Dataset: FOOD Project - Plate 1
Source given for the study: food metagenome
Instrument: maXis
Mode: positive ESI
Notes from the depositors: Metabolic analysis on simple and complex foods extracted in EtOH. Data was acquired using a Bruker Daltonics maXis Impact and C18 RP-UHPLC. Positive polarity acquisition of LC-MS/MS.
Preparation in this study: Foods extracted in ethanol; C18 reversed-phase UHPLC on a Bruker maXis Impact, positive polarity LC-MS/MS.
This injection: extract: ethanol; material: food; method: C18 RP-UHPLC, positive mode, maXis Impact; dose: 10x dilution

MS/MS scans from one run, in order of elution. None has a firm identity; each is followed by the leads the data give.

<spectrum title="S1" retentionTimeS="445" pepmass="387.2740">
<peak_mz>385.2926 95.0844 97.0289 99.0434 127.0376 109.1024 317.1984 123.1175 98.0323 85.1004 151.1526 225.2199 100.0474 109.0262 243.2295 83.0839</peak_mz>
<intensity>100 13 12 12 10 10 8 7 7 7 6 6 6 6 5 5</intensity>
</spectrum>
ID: Fragments with one fitting formula: 123.1175 C9H15+, 97.0289 C5H5O2+. No formula scored well. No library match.

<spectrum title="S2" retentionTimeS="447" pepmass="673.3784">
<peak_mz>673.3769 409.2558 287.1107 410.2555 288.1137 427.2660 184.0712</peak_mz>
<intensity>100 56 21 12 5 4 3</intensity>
<label>"precursor" "C21H38NaO6+" "C11H20NaO7+" "" "" "C21H40NaO7+" ""</label>
</spectrum>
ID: Likely formula C32H58O13 ([M+Na]+, ion C32H58NaO13+). Estimated probability 0.76.

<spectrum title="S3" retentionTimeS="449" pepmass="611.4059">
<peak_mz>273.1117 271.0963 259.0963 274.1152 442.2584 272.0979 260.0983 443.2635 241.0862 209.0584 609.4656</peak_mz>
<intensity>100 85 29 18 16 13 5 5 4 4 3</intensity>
<label>"C16H17O4+" "C16H15O4+" "C15H15O4+" "" "C26H36NO5+" "" "" "" "" "" ""</label>
</spectrum>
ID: [M+H]+ of C36H54N2O6, probably 6'',7''-dihydro-5',5'''-dicapsaicin, COc1cc(CNC(=O)CCCCC=CC(C)C)cc(-c2cc(CNC(=O)CCCCCCC(C)C)cc(OC)c2O)c1O. Estimated probability 0.72.
Candidates for C36H54N2O6 [M+H]+, with the chance of each: 6'',7''-dihydro-5',5'''-dicapsaicin, COc1cc(CNC(=O)CCCCC=CC(C)C)cc(-c2cc(CNC(=O)CCCCCCC(C)C)cc(OC)c2O)c1O, p=0.72; none of these, p=0.28

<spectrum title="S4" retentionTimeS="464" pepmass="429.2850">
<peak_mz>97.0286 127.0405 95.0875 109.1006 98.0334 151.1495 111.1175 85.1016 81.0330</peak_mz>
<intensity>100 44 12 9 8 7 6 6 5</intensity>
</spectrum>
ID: Fragments with one fitting formula: 111.1175 C8H15+, 97.0286 C5H5O2+, 85.1016 C6H13+. No formula scored well. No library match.

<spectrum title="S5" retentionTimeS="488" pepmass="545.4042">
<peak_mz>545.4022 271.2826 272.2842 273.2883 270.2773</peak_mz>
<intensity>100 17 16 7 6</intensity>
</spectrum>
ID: Ion formula probably C28H58NaO8+. This ion alone may not settle the call.

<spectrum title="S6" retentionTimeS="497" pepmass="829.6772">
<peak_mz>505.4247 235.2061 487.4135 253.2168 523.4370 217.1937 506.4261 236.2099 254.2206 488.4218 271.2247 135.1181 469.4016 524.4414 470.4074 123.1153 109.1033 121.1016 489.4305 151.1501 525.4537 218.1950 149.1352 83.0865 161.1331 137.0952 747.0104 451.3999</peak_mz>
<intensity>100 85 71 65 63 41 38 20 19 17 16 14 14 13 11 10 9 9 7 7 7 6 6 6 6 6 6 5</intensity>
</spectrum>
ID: Fragments with one fitting formula: 161.1331 C12H17+, 121.1016 C9H13+. No formula scored well. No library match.

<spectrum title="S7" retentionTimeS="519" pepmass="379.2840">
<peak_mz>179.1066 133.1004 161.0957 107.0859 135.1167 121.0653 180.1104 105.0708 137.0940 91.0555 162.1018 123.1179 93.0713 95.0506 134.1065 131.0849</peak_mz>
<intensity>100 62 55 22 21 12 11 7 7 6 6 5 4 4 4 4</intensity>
<label>"C11H15O2+" "C10H13+" "C11H13O+" "C8H11+" "C10H15+" "C8H9O+" "" "C8H9+" "" "" "" "C9H15+" "" "" "" ""</label>
</spectrum>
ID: Likely formula C23H38O4 ([M+H]+, ion C23H39O4+). Estimated probability 0.81.
Candidates for C23H38O4 [M+H]+, with the chance of each: CCCCCCCCCCCC(=O)OC1CC(C)(C)C2=CC(=O)OC2(C)C1 (in silico), p=0.19; none of these, p=0.81

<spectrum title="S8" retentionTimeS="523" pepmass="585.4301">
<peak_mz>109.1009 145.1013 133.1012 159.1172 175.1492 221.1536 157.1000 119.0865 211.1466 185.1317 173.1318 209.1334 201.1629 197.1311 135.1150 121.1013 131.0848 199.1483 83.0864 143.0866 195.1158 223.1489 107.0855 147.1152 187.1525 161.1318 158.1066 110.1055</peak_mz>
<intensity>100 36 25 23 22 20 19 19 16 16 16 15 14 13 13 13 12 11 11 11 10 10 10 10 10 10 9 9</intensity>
<label>"C8H13+" "C11H13+" "C10H13+" "C12H15+" "C13H19+" "C14H21O2+" "" "C9H11+" "" "" "C13H17+" "C16H17+" "" "" "" "C9H13+" "C10H11+" "C15H19+" "C6H11+" "C11H11+" "" "C17H19+" "C8H11+" "" "" "C12H17+" "" ""</label>
</spectrum>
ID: Likely formula C40H56O3 ([M+H]+, ion C40H57O3+). Likely class: Prenol lipids. Estimated probability 0.81.
Candidates for C40H56O3 [M+H]+, with the chance of each: Antheraxanthin, CC(C=CC=C(C)C=CC1=C(C)CC(O)CC1(C)C)=CC=CC=C(C)C=CC=C(C)C=CC12OC1(C)CC(O)CC2(C)C, p=0.24; capsanthin, CC(C=CC=C(C)C=CC(=O)C1(C)CC(O)CC1(C)C)=CC=CC=C(C)C=CC=C(C)C=CC1=C(C)CC(O)CC1(C)C, p=0.21; CC(=O)CCCC(C)(C)C(=O)C=CC(C)=CC=CC(C)=CC=CC=C(C)C=CC=C(C)C=CC12OC1(C)CCCC2(C)C, p=0.04; none of these, p=0.51
